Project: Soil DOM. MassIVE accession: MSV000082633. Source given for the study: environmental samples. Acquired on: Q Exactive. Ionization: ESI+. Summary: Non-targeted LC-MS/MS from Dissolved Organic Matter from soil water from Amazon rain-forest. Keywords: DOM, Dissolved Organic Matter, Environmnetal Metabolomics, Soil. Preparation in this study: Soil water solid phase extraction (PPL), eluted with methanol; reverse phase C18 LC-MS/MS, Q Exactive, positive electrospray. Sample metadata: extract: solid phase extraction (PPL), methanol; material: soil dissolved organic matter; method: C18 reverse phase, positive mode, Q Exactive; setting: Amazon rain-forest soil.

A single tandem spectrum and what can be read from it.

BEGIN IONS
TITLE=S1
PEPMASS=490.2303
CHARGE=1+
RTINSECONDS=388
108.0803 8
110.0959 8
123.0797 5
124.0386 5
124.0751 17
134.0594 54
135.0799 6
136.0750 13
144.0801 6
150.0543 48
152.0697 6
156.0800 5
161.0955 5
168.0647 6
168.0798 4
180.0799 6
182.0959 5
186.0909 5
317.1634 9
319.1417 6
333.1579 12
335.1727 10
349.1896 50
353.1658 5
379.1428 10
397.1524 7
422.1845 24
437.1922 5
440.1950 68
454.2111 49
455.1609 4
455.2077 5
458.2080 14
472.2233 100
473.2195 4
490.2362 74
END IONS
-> Fragments with one fitting formula: 168.0647 C8H10NO3+, 152.0697 C8H10NO2+, 144.0801 C10H10N+, 136.0750 C8H10NO+, 135.0799 C9H11O+, 124.0751 C7H10NO+, 110.0959 C7H12N+, 108.0803 C7H10N+. No confident formula. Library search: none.
